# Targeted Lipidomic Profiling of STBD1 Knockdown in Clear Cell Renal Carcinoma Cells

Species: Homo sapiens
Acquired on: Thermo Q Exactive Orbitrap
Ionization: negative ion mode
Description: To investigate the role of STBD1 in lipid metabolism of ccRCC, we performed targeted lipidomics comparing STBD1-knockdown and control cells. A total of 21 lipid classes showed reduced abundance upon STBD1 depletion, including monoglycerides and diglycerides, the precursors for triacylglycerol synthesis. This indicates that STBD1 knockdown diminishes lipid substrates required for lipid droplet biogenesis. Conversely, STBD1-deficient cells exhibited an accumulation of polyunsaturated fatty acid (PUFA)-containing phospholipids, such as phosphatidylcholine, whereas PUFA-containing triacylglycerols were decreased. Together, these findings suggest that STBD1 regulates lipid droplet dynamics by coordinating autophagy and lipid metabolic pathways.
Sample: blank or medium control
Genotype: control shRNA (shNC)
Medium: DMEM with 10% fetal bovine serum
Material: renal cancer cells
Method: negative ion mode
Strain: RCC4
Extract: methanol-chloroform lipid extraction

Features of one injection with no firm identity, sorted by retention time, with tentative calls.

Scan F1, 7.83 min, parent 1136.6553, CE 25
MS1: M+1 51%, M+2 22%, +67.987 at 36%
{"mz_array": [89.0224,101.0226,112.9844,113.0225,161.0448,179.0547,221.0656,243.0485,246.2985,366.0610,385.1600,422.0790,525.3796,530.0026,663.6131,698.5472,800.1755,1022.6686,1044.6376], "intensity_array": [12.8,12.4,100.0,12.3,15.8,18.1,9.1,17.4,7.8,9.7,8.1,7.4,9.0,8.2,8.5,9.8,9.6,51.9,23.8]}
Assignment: Ion formula C54H99NNaO22-; adduct and structure open. This ion alone may not settle the call.

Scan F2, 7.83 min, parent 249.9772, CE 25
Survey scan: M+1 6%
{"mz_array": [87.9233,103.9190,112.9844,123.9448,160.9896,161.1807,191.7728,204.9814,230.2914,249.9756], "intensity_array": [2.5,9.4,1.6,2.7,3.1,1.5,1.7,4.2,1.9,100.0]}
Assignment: Likely inorganic or metal-containing ion.

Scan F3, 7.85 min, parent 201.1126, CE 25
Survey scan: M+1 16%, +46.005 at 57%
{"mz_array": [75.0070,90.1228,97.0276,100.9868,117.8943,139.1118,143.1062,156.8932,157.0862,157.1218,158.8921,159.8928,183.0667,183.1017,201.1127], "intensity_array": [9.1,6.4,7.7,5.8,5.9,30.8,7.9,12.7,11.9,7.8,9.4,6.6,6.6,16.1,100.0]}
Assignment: Neutral losses: H2O to 183.1017, CO2 to 157.1218. Formula: undetermined. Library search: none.

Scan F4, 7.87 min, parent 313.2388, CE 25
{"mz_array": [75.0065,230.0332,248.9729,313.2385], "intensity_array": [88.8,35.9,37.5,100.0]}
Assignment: Best ion formula, uncertain: C18H33O4-. Much of the strong signal is not assigned to this ion.

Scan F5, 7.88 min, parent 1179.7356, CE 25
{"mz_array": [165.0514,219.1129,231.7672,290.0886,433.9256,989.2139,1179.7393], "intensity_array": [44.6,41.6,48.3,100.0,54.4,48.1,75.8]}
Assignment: Tentatively GM3 d18:1/18:0, CCCCCCCCCCCCCC=CC(O)C(COC1OC(CO)C(OC2OC(CO)C(O)C(OC3(C(=O)O)CC(O)C(NC(C)=O)C(C(O)C(O)CO)O3)C2O)C(O)C1O)NC(=O)CCCCCCCCCCCCCCCCC or a related isomer (C59H108N2O21, [M-H]-).
Fragment ions: 1179.7393 C59H107N2O21- (precursor); 290.0886 C11H16NO8-; 219.1129 C12H15N2O2-; 165.0514 C4H9N2O5-
Structure candidates for C59H108N2O21 [M-H]-, most likely first: GM3 d18:1/18:0, CCCCCCCCCCCCCC=CC(O)C(COC1OC(CO)C(OC2OC(CO)C(O)C(OC3(C(=O)O)CC(O)C(NC(C)=O)C(C(O)C(O)CO)O3)C2O)C(O)C1O)NC(=O)CCCCCCCCCCCCCCCCC (59%); something else (41%)

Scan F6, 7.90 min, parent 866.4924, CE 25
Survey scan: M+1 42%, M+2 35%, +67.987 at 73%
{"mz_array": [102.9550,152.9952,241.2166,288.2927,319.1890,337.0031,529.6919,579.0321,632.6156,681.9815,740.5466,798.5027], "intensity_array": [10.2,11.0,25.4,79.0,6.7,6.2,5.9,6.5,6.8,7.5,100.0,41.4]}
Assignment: Likely salt cluster ion: C2H3O4Cl12F3Na13-.

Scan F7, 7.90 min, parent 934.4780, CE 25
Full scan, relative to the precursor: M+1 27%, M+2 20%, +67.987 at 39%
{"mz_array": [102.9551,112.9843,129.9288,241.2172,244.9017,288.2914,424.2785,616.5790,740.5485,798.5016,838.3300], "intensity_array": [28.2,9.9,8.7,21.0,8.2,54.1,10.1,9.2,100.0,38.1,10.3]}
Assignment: Likely salt cluster ion: C2H4N2O10Cl12Na13-.

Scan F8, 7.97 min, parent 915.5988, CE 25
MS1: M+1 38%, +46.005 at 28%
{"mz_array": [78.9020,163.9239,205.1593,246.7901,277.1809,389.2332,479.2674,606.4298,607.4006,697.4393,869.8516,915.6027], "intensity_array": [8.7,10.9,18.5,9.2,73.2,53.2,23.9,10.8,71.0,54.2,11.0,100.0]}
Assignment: Tentatively CC(C)(C)c1cc(CCC(=O)OCC(CO)(COC(=O)CCc2cc(C(C)(C)C)c(O)c(C(C)(C)C)c2)COC(=O)CCc2cc(C(C)(C)C)c(O)c(C(C)(C)C)c2)cc(C(C)(C)C)c1O or a related isomer (C56H84O10, [M-H]-). Likely class: Benzene and substituted derivatives.
Fragment ions: 915.6027 C56H83O10- (precursor); 607.4006 C38H55O6-; 606.4298 C39H58O5-•; 389.2332 C23H33O5-; 277.1809 C17H25O3-; 205.1593 C14H21O-
Structure candidates for C56H84O10 [M-H]-, most likely first: CC(C)(C)c1cc(CCC(=O)OCC(CO)(COC(=O)CCc2cc(C(C)(C)C)c(O)c(C(C)(C)C)c2)COC(=O)CCc2cc(C(C)(C)C)c(O)c(C(C)(C)C)c2)cc(C(C)(C)C)c1O (43%); something else (57%)
